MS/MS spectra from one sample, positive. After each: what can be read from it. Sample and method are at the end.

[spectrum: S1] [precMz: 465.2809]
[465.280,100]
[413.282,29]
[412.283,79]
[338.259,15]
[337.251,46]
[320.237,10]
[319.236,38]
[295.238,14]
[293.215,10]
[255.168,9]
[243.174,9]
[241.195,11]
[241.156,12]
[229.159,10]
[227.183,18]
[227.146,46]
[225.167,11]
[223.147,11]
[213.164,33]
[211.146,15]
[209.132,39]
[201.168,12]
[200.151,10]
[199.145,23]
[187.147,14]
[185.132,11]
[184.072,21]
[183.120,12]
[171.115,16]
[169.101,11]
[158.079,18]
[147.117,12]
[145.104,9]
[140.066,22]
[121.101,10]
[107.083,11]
By mass alone: 169.101 C13H13+, 147.117 C11H15+, 121.101 C9H13+. Eluted at 6.3 min.

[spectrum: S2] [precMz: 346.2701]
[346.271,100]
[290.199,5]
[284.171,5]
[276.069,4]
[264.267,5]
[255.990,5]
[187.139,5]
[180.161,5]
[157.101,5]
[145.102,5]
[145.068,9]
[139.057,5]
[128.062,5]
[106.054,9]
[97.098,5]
Tentative composition C20H37NNaO2+. This ion alone may not settle the call. Eluted at 6.5 min.

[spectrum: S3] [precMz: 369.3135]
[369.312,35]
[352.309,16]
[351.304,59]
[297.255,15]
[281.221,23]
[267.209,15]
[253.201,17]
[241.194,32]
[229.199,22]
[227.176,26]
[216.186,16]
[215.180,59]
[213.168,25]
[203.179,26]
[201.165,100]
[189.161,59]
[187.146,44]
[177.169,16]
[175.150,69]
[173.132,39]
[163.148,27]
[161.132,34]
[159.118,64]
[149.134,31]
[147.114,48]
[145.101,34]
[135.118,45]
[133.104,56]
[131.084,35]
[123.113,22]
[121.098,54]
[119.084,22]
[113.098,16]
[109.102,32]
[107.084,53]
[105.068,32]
Ion formula C26H41O+; adduct and structure open. This scan alone may not settle the call. Eluted at 6.6 min.

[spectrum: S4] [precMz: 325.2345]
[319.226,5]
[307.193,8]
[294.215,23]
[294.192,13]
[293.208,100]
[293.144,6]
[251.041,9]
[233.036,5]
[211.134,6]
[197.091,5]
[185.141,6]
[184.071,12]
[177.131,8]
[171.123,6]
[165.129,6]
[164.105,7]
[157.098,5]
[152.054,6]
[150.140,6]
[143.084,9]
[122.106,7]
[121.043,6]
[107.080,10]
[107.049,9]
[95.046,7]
Mass differences fit CH5N to 294.192, CH4O to 293.208. Eluted at 6.6 min.

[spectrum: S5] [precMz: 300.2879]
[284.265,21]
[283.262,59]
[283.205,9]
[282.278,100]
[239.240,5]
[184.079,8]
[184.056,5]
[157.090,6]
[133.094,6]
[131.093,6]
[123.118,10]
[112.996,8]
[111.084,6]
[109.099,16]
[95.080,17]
[M+H]+ of C18H37NO2; a weak lead is Palmitoylethanolamide, CCCCCCCCCCCCCCCC(=O)NCCO or something close to it. This scan alone may not settle the call. Eluted at 6.7 min.
Assigned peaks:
123.118: C9H15+ (C9H23NO2 lost)
282.278: C18H36NO+ (H2O lost)
283.262: C18H35O2+ (NH3 lost)
Structure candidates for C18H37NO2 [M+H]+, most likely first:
Palmitoylethanolamide, CCCCCCCCCCCCCCCC(=O)NCCO: 0.35
none of these: 0.65

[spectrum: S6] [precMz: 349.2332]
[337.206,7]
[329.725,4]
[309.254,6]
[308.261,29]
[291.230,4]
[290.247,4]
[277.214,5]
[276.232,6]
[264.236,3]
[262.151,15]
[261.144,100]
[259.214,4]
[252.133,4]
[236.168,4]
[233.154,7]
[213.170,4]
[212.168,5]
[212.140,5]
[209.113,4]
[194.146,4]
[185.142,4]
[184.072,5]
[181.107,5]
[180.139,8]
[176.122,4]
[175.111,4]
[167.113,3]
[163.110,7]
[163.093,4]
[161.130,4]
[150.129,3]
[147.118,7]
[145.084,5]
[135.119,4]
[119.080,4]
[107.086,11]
Ion C19H34NaO4+, likely [M+Na]+ of C19H34O4; structure open. This scan alone may not settle the call. Eluted at 6.9 min.
Assigned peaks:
107.086: C8H11+
147.118: C11H15+
261.144: C14H22NaO3+ (C5H12O lost)

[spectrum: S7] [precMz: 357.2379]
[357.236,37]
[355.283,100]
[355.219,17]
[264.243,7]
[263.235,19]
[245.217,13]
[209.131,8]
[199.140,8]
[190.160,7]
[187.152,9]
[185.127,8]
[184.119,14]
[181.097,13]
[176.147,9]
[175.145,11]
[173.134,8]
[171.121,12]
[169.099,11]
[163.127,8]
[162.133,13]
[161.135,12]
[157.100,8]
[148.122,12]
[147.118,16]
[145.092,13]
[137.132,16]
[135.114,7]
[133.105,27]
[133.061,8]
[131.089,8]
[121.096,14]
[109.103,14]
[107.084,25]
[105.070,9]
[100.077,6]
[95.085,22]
Tentative composition C21H34NaO3+. This ion alone may not settle the call. Much of the strong signal is not assigned to this ion. Eluted at 6.9 min.

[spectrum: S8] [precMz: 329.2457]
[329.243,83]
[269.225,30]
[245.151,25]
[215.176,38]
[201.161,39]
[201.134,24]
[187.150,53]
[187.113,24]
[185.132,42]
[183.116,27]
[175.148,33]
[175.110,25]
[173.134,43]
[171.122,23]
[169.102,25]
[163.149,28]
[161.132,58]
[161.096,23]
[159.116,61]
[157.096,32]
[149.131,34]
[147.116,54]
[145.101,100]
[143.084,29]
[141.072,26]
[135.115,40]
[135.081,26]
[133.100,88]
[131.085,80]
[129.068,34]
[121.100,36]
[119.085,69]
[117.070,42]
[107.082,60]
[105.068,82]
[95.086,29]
Mass differences fit C2H4O2 to 269.225. By mass alone: 161.132 C12H17+, 159.116 C12H15+, 149.131 C11H17+, 147.116 C11H15+, 145.101 C11H13+, 131.085 C10H11+, 119.085 C9H11+, 117.070 C9H9+, 95.086 C7H11+. Eluted at 7.2 min.

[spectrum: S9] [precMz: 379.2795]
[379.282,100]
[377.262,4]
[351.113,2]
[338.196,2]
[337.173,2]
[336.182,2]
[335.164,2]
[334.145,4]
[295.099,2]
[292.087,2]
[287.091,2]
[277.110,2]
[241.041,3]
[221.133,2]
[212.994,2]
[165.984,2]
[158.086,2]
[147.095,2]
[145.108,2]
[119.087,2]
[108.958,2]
Tentative composition C21H40NaO4+. May be an in-source fragment. Eluted at 7.3 min.

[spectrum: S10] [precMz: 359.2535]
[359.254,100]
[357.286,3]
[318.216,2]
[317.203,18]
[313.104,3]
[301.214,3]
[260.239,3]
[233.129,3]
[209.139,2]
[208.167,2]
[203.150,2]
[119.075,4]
Tentative composition C21H36NaO3+. This scan alone may not settle the call. Eluted at 7.5 min.

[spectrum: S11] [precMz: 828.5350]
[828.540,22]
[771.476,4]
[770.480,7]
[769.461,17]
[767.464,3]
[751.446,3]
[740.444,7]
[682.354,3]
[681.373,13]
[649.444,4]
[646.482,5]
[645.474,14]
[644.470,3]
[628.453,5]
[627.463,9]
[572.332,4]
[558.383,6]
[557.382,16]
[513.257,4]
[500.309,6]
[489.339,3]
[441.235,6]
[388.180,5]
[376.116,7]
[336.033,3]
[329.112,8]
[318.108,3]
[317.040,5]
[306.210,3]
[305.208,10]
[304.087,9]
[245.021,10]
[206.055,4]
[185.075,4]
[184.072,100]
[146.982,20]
Tentative composition C44H79NO11P+. Eluted at 7.6 min.
Assigned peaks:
184.072: C5H15NO4P+
305.208: C19H29O3+
317.040: C12H14O8P+
329.112: C15H22O6P+
513.257: C26H42O8P+
740.444: C39H67NO10P+ (C5H12O lost)
769.461: C41H70O11P+ (C3H9N lost)
771.476: C41H72O11P+ (C3H7N lost)
828.540: C44H79NO11P+ precursor
Structure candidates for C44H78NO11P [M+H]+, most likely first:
CCCCCC=CCC1C(=CC2OC2CCCC(=O)OC(COC(=O)CCCCCCCCCCCCCCC)COP(=O)([O-])OCC[N+](C)(C)C)C(=O)CC1O: 0.30
CCC=CCC(O)C=CC1C2CC(OO2)C1CC=CCCCC(=O)OC(COC(=O)CCCCCCCCCCCCCCC)COP(=O)([O-])OCC[N+](C)(C)C: 0.05
none of these: 0.65

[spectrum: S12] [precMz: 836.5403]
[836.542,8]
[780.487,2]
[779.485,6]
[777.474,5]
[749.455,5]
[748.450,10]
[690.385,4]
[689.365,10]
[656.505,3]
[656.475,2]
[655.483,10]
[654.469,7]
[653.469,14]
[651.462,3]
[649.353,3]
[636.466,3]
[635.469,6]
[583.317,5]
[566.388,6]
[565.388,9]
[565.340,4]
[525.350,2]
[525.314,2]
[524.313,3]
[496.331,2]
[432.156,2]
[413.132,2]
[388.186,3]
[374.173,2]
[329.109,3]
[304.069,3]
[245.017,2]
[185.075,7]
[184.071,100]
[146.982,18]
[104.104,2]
Tentative composition C46H79NO10P+. Eluted at 7.8 min.
Assigned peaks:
184.071: C9H12O4+•
653.469: C41H66O4P+ (C5H13NO6 lost)
655.483: C41H68O4P+ (C5H11NO6 lost)
748.450: C41H67NO9P+ (C5H12O lost)
779.485: C43H72O10P+ (C3H7N lost)
836.542: C46H79NO10P+ precursor

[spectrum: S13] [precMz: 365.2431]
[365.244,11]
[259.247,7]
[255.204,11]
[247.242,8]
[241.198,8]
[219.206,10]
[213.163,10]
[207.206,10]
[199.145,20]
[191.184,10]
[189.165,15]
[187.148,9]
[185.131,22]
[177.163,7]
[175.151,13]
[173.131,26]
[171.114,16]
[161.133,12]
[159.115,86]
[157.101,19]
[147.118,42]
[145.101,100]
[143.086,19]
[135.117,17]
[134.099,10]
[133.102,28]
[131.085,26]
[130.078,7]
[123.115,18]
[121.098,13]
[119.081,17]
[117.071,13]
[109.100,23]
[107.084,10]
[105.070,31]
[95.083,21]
Tentatively the lipid FA 22:6 methyl ester (C23H34O2, [M+Na]+). This ion alone may not settle the call. Eluted at 7.9 min.
Assigned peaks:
105.070: C8H9+
109.100: C8H13+
117.071: C9H9+
123.115: C9H15+
131.085: C10H11+
135.117: C10H15+
143.086: C11H11+
145.101: C11H13+
157.101: C12H13+
159.115: C12H15+
161.133: C12H17+
173.131: C13H17+ (C10H17NaO2 lost)
177.163: C13H21+ (C10H13NaO2 lost)
185.131: C14H17+ (C9H17NaO2 lost)
187.148: C14H19+ (C9H15NaO2 lost)
213.163: C16H21+ (C7H13NaO2 lost)
247.242: C18H31+ (C5H3NaO2 lost)
365.244: C23H34NaO2+ precursor

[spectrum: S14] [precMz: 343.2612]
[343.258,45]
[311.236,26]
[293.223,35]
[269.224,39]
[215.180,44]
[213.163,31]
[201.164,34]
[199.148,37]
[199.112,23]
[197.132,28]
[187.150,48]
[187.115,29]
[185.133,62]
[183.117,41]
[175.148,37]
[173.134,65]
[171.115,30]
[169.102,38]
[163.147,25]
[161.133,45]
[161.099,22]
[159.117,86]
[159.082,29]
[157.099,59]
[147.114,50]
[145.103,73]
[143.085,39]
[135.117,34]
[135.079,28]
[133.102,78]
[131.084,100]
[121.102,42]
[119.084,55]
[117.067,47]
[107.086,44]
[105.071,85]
Tentatively the lipid FA 22:6 methyl ester (C23H34O2, [M+H]+). Eluted at 7.9 min.
Assigned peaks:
107.086: C8H11+
119.084: C9H11+
121.102: C9H13+
131.084: C10H11+
135.079: C9H11O+
135.117: C10H15+
143.085: C11H11+
159.117: C12H15+ (C11H20O2 lost)
161.133: C12H17+ (C11H18O2 lost)
163.147: C12H19+ (C11H16O2 lost)
169.102: C13H13+ (C10H22O2 lost)
175.148: C13H19+ (C10H16O2 lost)
183.117: C14H15+ (C9H20O2 lost)
185.133: C14H17+ (C9H18O2 lost)
197.132: C15H17+ (C8H18O2 lost)
199.112: C14H15O+ (C9H20O lost)
199.148: C15H19+ (C8H16O2 lost)
201.164: C15H21+ (C8H14O2 lost)
213.163: C16H21+ (C7H14O2 lost)
215.180: C16H23+ (C7H12O2 lost)
311.236: C22H31O+ (CH4O lost)

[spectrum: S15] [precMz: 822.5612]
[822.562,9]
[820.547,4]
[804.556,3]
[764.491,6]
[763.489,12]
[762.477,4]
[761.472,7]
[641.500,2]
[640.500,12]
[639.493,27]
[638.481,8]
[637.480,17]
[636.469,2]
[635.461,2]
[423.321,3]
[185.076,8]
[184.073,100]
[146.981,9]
Tentatively the lipid PC 38:6;O (C46H80NO9P, [M+H]+). Eluted at 8.0 min.
Assigned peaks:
184.073: C5H15NO4P+
763.489: C43H72O9P+ (C3H9N lost)
822.562: C46H81NO9P+ precursor

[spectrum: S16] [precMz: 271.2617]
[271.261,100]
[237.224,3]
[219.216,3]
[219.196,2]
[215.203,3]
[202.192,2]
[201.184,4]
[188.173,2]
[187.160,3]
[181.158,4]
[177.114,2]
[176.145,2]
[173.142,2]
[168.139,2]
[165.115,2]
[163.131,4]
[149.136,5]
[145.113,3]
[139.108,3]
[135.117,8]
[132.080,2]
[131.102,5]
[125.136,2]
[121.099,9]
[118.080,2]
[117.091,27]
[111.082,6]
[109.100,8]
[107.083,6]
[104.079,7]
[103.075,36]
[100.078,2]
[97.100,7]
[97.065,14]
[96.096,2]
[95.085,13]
Likely Methyl hexadecanoate, CCCCCCCCCCCCCCCC(=O)OC or a close isomer (C17H34O2, [M+H]+). Eluted at 8.3 min.
Assigned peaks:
95.085: C7H11+ (C10H24O2 lost)
97.065: C6H9O+ (C11H26O lost)
103.075: C5H11O2+ (C12H24 lost)
109.100: C8H13+ (C9H22O2 lost)
117.091: C6H13O2+ (C11H22 lost)
135.117: C10H15+ (C7H20O2 lost)
201.184: C12H25O2+ (C5H10 lost)
271.261: C17H35O2+ precursor
Structure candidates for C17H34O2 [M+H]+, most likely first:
Methyl hexadecanoate, CCCCCCCCCCCCCCCC(=O)OC: 0.38
none of these: 0.62

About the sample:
Source given for the study: animalia
Mass spectrometer: maXis
Preparation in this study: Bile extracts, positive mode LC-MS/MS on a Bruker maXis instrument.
Method: positive mode LC-MS/MS, maXis
Material: bile
Data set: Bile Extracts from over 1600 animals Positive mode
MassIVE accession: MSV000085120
